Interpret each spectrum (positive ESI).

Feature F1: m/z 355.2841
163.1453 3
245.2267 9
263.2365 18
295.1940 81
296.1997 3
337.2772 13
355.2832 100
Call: Ion formula probably C19H40NaO4+. Another ion of the same compound would help confirm this. Retention 131 s.

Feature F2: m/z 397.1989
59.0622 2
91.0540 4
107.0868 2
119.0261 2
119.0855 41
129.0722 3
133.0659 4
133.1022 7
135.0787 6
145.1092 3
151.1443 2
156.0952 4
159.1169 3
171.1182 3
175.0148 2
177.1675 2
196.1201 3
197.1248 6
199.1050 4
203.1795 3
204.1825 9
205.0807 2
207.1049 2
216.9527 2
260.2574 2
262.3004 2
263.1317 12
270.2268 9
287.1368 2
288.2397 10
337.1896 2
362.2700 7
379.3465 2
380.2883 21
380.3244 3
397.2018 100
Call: Fragments with one fitting formula: 159.1169 C12H15+, 133.1022 C10H13+, 119.0855 C9H11+, 91.0540 C7H7+. Retention 126 s.

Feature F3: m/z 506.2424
147.0203 7 = C5H8O3P+
321.0303 25 = C11H15O7P2+
377.0917 83 = C15H23O7P2+
433.1555 44 = C19H31O7P2+ (loss of C4H11N)
489.2174 100 = C23H39O7P2+ (loss of NH3)
506.2449 29 = C23H42NO7P2+ (precursor)
Call: C23H42NO7P2+; most likely C23H38O7P2 as [M+NH4]+. No structure assigned. Retention 135 s.
Candidates for C23H38O7P2 [M+NH4]+, with the chance of each: CC(C)(C)c1cc(C(C)(C)C)c(OP2OCC3(CO2)COP(=O)(O)OC3)c(C(C)(C)C)c1 (in silico) (18%) | none of these (82%)

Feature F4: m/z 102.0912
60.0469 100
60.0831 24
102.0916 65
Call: Ion formula probably C5H12NO+. Retention 131 s.

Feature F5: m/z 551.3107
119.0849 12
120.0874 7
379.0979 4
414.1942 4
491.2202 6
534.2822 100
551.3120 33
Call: Losses from the precursor: NH3 to 534.2822. Fragments with one fitting formula: 119.0849 C9H11+. Retention 127 s.

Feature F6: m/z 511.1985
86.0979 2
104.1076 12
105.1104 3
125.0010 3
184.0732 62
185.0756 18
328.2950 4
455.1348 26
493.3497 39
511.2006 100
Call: Losses from the precursor: C4H8 to 455.1348. Fragments with one fitting formula: 104.1076 C5H14NO+. Retention 127 s.

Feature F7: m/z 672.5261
89.0601 1 = C4H9O2+
133.0860 4 = C6H13O3+
177.1125 2 = C8H17O4+
184.0742 2
221.1377 1 = C10H21O5+
265.1683 1
295.1948 3 = C20H25NO+•
296.1982 2 = C17H28O4+•
415.2554 1 = C18H39O10+
459.2827 18 = C20H43O11+
552.4428 4
612.4696 1 = C31H66NO10+ (loss of C3H8O)
613.3541 1
655.5025 2 = C34H71O11+ (loss of NH3)
672.5281 100 = C34H74NO11+ (precursor)
Call: C34H74NO11+; most likely C34H70O11 as [M+NH4]+. No structure assigned. Likely class: Organooxygen compounds. Retention 133 s.
Candidates for C34H70O11 [M+NH4]+, with the chance of each: CCCCCCCCCCCCCCOCCOCCOCCOCCOCCOCCOCCOCCOCCOCCO (35%) | CCCCCCCCCCCCC(C)OCCOCCOCCOCCOCCOCCOCCOCCOCCOCCO (in silico) (5%) | none of these (60%)

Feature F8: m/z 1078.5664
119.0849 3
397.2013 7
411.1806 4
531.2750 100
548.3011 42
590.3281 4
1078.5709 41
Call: Ion formula probably C66H80NO12+. Another ion of the same compound would help confirm this. Some main peaks are unassigned, so the spectrum may be mixed. Retention 131 s.

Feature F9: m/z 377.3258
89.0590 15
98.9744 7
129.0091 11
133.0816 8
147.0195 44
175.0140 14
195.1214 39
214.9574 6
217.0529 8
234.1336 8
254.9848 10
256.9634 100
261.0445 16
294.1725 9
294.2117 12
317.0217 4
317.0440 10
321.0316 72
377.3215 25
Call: Ion formula probably C21H45O5+. Retention 129 s.

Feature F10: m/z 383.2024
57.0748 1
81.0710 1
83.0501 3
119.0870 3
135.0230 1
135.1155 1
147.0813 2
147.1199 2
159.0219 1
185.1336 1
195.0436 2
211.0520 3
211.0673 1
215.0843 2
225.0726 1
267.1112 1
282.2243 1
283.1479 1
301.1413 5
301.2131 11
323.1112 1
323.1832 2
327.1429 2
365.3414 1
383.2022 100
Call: Ion formula probably C18H32NaO7+. This spectrum alone may not be enough to confirm it. Retention 137 s.

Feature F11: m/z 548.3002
119.0854 57 = C9H11+
133.0645 17 = C9H9O+
135.0799 3
235.1479 6 = C18H19+
243.1016 4
263.1277 28 = C15H19O4+
307.1182 10 = C16H19O6+
397.2012 29 = C24H29O5+
411.1815 17 = C24H27O6+
531.2738 100 = C33H39O6+ (loss of NH3)
548.2984 35 = C33H42NO6+ (precursor)
Call: C33H42NO6+; most likely C33H38O6 as [M+NH4]+. No structure assigned. Retention 130 s.

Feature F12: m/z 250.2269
84.0806 3 = C5H10N+
123.0775 3
124.0868 31 = C6H10N3+
125.1056 2
166.1336 51 = C9H16N3+ (loss of C6H12)
167.1547 3 = C10H19N2+ (loss of C5H9N)
208.1818 56 = C12H22N3+ (loss of C3H6)
250.2291 100 = C15H28N3+ (precursor)
Call: C15H28N3+; most likely C15H27N3 as [M+H]+. No structure assigned. Retention 131 s.

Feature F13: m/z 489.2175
147.0199 12 = C5H8O3P+
241.0623 3
321.0284 44 = C11H15O7P2+
377.0914 100 = C15H23O7P2+
433.1527 45 = C19H31O7P2+ (loss of C4H8)
489.2185 71 = C23H39O7P2+ (precursor)
Call: Ion formula probably C23H39O7P2+. Another ion of the same compound would help confirm this. Retention 125 s.

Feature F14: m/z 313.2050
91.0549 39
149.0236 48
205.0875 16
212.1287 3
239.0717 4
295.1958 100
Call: Losses from the precursor: H2O to 295.1958. Fragments with one fitting formula: 91.0549 C7H7+. Retention 136 s.

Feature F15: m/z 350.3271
89.0601 21
133.0862 7
151.0964 100 = C6H15O4+
333.3008 43 = C19H41O4+ (loss of NH3)
350.3277 44 = C19H44NO4+ (precursor)
Call: Tentatively 2-[2-(2-tridecoxyethoxy)ethoxy]ethanol, CCCCCCCCCCCCCOCCOCCOCCO or a related isomer (C19H40O4, [M+NH4]+). Likely class: Organooxygen compounds. Retention 134 s.
Candidates for C19H40O4 [M+NH4]+, with the chance of each: 2-[2-(2-tridecoxyethoxy)ethoxy]ethanol, CCCCCCCCCCCCCOCCOCCOCCO (51%) | none of these (49%)

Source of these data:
Source: Mus musculus
Method: QTOF positive mode
Medium: high fat diet for 10 weeks
Material: liver
Genotype: knockout
Project: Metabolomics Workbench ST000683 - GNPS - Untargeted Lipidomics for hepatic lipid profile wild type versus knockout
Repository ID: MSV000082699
